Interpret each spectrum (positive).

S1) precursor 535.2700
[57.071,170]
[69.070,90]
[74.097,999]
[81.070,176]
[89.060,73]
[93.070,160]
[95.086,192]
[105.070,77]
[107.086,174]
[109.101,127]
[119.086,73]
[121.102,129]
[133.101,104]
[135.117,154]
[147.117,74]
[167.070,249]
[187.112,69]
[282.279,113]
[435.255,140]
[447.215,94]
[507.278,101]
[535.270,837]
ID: Low-mass fragments fit 119.086 C9H11+, 109.101 C8H13+, 107.086 C8H11+, 105.070 C8H9+, 95.086 C7H11+, 93.070 C7H9+, 81.070 C6H9+, 69.070 C5H9+. RT 10.5 min.

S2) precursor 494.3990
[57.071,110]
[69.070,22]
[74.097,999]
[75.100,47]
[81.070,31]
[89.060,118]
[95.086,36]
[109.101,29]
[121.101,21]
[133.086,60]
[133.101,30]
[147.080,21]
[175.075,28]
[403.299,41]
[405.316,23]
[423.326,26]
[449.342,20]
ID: Best ion formula, uncertain: C33H52NO2+. RT 10.4 min.
Peak formulas, by exact mass: m/z 74.097 C4H12N+; m/z 57.071 C4H9+

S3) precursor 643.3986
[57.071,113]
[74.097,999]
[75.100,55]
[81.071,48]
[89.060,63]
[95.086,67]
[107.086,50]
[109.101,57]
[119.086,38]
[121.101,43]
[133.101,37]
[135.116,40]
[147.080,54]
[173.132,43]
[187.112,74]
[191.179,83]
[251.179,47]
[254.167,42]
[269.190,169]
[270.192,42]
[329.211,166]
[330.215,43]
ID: Low-mass fragments fit 109.101 C8H13+, 95.086 C7H11+, 89.060 C4H9O2+. RT 10.5 min.

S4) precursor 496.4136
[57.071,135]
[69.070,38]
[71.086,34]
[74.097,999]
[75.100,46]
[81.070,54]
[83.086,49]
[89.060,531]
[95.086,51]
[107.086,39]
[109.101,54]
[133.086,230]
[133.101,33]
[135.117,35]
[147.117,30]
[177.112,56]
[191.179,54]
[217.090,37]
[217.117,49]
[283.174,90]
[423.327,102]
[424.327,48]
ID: Low-mass fragments fit 109.101 C8H13+, 95.086 C7H11+, 89.060 C4H9O2+. Often a marker: 89.060 (polyethylene glycol unit); isomers are possible. RT 10.5 min.

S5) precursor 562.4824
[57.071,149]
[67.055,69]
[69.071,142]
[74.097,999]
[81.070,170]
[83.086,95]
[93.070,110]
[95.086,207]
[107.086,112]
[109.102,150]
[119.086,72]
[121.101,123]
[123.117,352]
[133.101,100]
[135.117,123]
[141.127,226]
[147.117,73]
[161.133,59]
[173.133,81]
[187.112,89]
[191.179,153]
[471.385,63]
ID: Best ion formula, uncertain: C35H64NO4+. RT 10.4 min.
Peak formulas, by exact mass: m/z 191.179 C14H23+; m/z 187.112 C13H15O+; m/z 161.133 C12H17+; m/z 141.127 C9H17O+; m/z 123.117 C9H15+; m/z 119.086 C9H11+; m/z 109.102 C8H13+; m/z 107.086 C8H11+; m/z 95.086 C7H11+; m/z 93.070 C7H9+; m/z 83.086 C6H11+; m/z 81.070 C6H9+; m/z 69.071 C5H9+; m/z 67.055 C5H7+; m/z 57.071 C4H9+

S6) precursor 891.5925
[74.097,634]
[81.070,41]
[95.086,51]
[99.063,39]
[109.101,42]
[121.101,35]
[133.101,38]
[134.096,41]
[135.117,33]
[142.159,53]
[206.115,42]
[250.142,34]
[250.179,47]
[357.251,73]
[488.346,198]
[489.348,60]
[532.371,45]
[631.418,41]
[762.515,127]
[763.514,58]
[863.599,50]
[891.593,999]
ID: Low-mass fragments fit 142.159 C9H20N+, 109.101 C8H13+, 95.086 C7H11+. RT 10.5 min.

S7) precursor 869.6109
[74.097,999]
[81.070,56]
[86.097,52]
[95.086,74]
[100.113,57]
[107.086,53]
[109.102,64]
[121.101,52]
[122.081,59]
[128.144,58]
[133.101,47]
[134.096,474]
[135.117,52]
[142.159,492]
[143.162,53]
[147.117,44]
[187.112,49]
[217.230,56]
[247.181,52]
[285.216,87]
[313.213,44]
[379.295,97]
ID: Low-mass fragments fit 142.159 C9H20N+, 134.096 C9H12N+, 128.144 C8H18N+, 122.081 C4H12NO3+, 109.102 C8H13+, 107.086 C8H11+, 100.113 C6H14N+, 95.086 C7H11+, 86.097 C5H12N+. RT 10.5 min.

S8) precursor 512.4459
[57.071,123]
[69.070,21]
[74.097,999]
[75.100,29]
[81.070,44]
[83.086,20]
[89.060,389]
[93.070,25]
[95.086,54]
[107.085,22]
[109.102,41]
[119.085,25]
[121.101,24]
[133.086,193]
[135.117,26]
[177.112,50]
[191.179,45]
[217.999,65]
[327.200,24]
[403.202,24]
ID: Best ion formula, uncertain: C34H58NO2+. RT 10.6 min.
Peak formulas, by exact mass: m/z 191.179 C14H23+; m/z 109.102 C8H13+; m/z 95.086 C7H11+; m/z 81.070 C6H9+; m/z 57.071 C4H9+

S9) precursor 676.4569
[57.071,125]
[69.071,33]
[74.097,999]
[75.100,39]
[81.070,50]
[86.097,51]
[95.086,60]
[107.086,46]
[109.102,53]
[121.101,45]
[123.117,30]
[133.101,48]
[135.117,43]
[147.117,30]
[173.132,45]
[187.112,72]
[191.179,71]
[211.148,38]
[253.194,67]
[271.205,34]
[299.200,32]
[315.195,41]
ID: Best ion formula, uncertain: C42H62NO6+. Another ion of the same compound would help confirm this. RT 10.4 min.
Peak formulas, by exact mass: m/z 315.195 C20H27O3+; m/z 253.194 C19H25+; m/z 191.179 C14H23+; m/z 187.112 C13H15O+; m/z 109.102 C8H13+; m/z 107.086 C8H11+; m/z 95.086 C7H11+; m/z 86.097 C5H12N+; m/z 81.070 C6H9+; m/z 74.097 C4H12N+; m/z 57.071 C4H9+

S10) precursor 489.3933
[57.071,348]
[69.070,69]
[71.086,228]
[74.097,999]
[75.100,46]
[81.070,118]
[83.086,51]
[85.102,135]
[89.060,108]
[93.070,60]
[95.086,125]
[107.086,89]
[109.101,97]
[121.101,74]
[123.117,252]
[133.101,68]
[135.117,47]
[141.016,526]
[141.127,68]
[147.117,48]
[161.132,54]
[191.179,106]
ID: Composition C31H53O4+; not identified further. A better scan would help confirm this. Some main peaks are unassigned, so the spectrum may be mixed. RT 10.5 min.

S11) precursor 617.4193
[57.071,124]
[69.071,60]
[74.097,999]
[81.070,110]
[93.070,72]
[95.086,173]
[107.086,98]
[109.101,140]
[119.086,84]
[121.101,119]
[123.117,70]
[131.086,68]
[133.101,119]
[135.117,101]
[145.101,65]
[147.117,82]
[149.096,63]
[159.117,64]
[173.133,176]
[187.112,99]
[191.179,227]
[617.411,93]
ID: Best ion formula, uncertain: C40H57O5+. Another ion of the same compound would help confirm this. RT 10.4 min.
Peak formulas, by exact mass: m/z 191.179 C14H23+; m/z 187.112 C13H15O+; m/z 149.096 C10H13O+; m/z 123.117 C9H15+; m/z 119.086 C9H11+; m/z 109.101 C8H13+; m/z 107.086 C8H11+; m/z 95.086 C7H11+; m/z 93.070 C7H9+; m/z 81.070 C6H9+; m/z 69.071 C5H9+; m/z 57.071 C4H9+

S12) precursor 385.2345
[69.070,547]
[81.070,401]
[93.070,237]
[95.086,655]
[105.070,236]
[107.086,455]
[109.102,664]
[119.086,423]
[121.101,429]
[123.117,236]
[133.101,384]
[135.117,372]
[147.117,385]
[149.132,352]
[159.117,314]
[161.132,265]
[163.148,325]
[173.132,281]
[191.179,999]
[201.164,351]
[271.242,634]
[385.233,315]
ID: Best ion formula, uncertain: C22H34NaO4+. A better scan would help confirm this. RT 10.5 min.
Peak formulas, by exact mass: m/z 385.233 C22H34NaO4+ precursor; m/z 271.242 C20H31+ (loss of C2H3NaO4); m/z 201.164 C15H21+ (loss of C7H13NaO4); m/z 191.179 C14H23+ (loss of C8H11NaO4); m/z 163.148 C12H19+; m/z 161.132 C12H17+; m/z 149.132 C11H17+; m/z 123.117 C9H15+; m/z 119.086 C9H11+; m/z 109.102 C8H13+; m/z 107.086 C8H11+; m/z 105.070 C8H9+; m/z 95.086 C7H11+; m/z 93.070 C7H9+; m/z 81.070 C6H9+; m/z 69.070 C5H9+

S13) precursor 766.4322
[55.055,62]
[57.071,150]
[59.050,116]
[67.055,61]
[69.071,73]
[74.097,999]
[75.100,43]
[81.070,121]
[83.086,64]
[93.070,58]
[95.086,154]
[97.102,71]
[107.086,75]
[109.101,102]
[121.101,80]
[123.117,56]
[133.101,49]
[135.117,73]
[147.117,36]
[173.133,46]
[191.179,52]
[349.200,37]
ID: Low-mass fragments fit 123.117 C9H15+, 109.101 C8H13+, 107.086 C8H11+, 97.102 C7H13+, 95.086 C7H11+, 93.070 C7H9+. RT 10.5 min.

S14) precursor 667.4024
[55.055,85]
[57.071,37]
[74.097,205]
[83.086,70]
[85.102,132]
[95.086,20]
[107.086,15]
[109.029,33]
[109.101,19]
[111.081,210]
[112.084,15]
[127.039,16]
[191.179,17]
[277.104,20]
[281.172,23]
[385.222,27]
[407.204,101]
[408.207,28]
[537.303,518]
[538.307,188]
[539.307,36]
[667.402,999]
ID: Low-mass fragments fit 111.081 C7H11O+, 109.029 C6H5O2+, 85.102 C6H13+, 83.086 C6H11+. RT 10.4 min.

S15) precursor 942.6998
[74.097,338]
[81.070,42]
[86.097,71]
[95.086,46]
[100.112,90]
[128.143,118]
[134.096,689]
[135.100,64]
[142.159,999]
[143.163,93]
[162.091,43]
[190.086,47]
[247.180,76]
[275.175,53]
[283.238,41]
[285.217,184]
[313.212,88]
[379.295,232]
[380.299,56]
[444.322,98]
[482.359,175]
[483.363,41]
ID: Low-mass fragments fit 142.159 C9H20N+, 134.096 C9H12N+, 128.143 C8H18N+, 100.112 C6H14N+, 86.097 C5H12N+. RT 10.5 min.

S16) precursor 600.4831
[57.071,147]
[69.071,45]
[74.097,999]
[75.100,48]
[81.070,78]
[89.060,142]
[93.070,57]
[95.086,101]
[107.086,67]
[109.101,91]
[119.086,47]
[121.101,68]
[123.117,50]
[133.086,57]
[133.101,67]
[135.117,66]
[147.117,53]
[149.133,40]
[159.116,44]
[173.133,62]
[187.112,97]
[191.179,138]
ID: Low-mass fragments fit 109.101 C8H13+, 107.086 C8H11+, 95.086 C7H11+, 93.070 C7H9+, 89.060 C4H9O2+, 81.070 C6H9+. RT 10.5 min.

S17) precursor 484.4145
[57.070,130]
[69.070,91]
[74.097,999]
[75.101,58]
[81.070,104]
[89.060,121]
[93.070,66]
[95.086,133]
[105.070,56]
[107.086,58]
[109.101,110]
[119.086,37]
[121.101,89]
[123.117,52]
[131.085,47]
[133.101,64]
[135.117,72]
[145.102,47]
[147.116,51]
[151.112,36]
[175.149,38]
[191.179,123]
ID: Ion C32H54NO2+, likely [M+H]+ of C32H53NO2; structure open. Class: Prenol lipids. A better scan would help confirm this. RT 10.5 min.
Peak formulas, by exact mass: m/z 191.179 C14H23+; m/z 123.117 C9H15+; m/z 109.101 C8H13+; m/z 107.086 C8H11+; m/z 105.070 C8H9+; m/z 95.086 C7H11+; m/z 93.070 C7H9+; m/z 81.070 C6H9+; m/z 74.097 C4H12N+; m/z 69.070 C5H9+; m/z 57.070 C4H9+

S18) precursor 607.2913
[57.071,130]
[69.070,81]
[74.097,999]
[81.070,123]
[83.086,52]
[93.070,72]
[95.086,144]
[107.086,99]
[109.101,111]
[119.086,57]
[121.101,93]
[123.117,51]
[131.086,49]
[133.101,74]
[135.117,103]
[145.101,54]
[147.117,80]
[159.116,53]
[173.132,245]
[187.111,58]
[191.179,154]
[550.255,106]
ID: Low-mass fragments fit 123.117 C9H15+, 119.086 C9H11+, 109.101 C8H13+, 107.086 C8H11+, 95.086 C7H11+, 93.070 C7H9+, 83.086 C6H11+. RT 10.4 min.

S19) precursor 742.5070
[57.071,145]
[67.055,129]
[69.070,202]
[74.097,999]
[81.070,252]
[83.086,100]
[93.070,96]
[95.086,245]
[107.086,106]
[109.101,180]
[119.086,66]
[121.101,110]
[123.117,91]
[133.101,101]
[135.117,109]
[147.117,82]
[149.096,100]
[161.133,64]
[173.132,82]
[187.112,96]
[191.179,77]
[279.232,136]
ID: Low-mass fragments fit 161.133 C12H17+, 149.096 C10H13O+, 123.117 C9H15+, 119.086 C9H11+, 109.101 C8H13+, 107.086 C8H11+, 95.086 C7H11+, 93.070 C7H9+, 83.086 C6H11+. RT 10.4 min.

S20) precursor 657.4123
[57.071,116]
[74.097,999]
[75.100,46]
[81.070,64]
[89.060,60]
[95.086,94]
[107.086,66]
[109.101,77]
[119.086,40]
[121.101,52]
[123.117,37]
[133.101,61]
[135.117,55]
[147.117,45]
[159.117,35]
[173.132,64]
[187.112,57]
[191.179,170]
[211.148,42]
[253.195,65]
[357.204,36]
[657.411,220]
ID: Best ion formula, uncertain: C42H57O6+. A better scan would help confirm this. Some main peaks are unassigned, so the spectrum may be mixed. RT 10.4 min.

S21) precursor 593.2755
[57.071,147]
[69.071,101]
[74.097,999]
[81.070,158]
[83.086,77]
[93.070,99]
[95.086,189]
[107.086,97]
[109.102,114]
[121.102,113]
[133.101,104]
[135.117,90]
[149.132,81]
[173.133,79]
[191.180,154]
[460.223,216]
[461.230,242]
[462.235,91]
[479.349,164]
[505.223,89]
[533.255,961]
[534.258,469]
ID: Precursor loses C2H4O2 to 533.255. Low-mass fragments fit 149.132 C11H17+, 109.102 C8H13+, 107.086 C8H11+, 95.086 C7H11+, 93.070 C7H9+. RT 10.4 min.

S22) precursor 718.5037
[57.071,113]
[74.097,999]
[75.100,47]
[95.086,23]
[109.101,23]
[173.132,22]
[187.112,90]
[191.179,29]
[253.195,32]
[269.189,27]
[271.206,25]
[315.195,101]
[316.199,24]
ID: Low-mass fragments fit 74.097 C4H12N+. Tentative formulas, best first: C45H68NO6+ (score 0.46, explains 77%). RT 10.6 min.

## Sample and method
Source given for the study: environmental samples
MS platform: Q Exactive HF
Preparation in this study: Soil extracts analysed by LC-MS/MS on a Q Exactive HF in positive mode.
Setting: forest
Method: positive mode LC-MS/MS, Q Exactive HF
Material: forest soil
Study: Tuebingen Forest Soil Meta-Metabolome
Accession: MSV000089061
